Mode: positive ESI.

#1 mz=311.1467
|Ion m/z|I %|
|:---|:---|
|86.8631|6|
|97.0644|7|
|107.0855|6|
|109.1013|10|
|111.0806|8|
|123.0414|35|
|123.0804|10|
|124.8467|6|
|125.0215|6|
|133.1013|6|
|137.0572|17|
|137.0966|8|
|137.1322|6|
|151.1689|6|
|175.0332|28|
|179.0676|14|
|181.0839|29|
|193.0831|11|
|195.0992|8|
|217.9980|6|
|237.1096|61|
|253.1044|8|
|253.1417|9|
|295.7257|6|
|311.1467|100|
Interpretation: C14H24NaO6+; most likely C14H24O6 as [M+Na]+. No structure assigned. Confidence 0.84. Retention time: 12.9 min.
Annotated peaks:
311.1467 precursor
253.1417 C12H22NaO4+ (C2H2O2 lost)
253.1044 C11H18NaO5+ (C3H6O lost)
237.1096 C11H18NaO4+ (C3H6O2 lost)
195.0992 C9H16NaO3+
193.0831 C9H14NaO3+
181.0839 C8H14NaO3+
179.0676 C8H12NaO3+
137.1322 C10H17+
137.0966 C9H13O+
137.0572 C6H10NaO2+
133.1013 C10H13+
125.0215 C4H6NaO3+
123.0414 C5H8NaO2+
111.0806 C7H11O+
109.1013 C8H13+
107.0855 C8H11+
97.0644 C6H9O+

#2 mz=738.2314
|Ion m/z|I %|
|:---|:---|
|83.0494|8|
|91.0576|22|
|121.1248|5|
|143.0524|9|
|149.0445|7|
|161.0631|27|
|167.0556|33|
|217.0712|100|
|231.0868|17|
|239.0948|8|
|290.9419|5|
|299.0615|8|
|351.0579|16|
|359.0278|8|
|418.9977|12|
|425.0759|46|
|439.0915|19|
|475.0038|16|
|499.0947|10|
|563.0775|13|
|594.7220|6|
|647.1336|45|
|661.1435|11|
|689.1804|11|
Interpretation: By mass alone: 149.0445 C5H9O5+, 83.0494 C5H7O+. No formula scored well. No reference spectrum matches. Retention time: 12.9 min.

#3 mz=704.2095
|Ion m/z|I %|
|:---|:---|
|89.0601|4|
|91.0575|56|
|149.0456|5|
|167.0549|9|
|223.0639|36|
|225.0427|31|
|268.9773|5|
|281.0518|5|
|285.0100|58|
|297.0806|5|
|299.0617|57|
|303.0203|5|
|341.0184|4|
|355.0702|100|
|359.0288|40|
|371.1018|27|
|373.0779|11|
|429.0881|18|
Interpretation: Likely siloxane background ion. Confidence 0.95. Retention time: 12.9 min.

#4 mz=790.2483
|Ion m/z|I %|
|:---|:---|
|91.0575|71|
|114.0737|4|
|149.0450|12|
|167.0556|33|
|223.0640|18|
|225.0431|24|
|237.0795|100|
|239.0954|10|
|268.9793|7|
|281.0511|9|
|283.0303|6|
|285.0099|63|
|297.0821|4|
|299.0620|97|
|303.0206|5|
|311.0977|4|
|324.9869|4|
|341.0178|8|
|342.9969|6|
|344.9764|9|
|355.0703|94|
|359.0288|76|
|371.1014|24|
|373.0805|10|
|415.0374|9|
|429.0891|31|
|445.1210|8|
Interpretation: Likely siloxane background ion. Confidence 0.95. Retention time: 12.9 min.

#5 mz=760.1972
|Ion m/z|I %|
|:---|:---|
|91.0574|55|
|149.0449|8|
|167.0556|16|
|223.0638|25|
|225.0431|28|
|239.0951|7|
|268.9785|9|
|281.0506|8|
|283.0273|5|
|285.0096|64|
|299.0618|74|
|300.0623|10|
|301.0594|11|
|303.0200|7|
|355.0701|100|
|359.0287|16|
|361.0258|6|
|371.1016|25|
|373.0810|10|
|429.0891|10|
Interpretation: Likely siloxane background ion. Confidence 0.95. Retention time: 12.9 min.

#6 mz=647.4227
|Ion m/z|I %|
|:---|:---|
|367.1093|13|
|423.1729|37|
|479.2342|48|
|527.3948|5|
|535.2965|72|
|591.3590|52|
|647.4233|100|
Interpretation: Mass differences fit C4H8 to 591.3590. Tentative formulas, best first: C31H59N4O10+, score 0.34. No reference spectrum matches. Retention time: 12.9 min.

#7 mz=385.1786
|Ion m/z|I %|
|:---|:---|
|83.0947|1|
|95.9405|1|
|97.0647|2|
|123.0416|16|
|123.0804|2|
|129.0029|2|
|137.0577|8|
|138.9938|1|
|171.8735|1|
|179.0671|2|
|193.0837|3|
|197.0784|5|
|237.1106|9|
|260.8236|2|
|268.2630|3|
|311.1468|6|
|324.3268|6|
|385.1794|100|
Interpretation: By mass alone: 97.0647 C6H9O+. No formula scored well. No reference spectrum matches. Retention time: 13.0 min.

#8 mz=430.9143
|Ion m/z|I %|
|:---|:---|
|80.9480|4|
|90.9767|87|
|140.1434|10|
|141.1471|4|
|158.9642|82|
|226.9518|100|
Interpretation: Likely salt cluster ion: C6H6O12Na7+. Confidence 0.84. Retention time: 13.1 min.

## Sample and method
Source given for the study: environmental samples
MS platform: Q Exactive
Preparation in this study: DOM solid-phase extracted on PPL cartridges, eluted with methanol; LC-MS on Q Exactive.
This injection: extract: PPL solid-phase extraction, methanol; setting: water depth 12 m; material: seawater dissolved organic matter (PPL extract)
Dataset: DOM - Patagonia Fjord
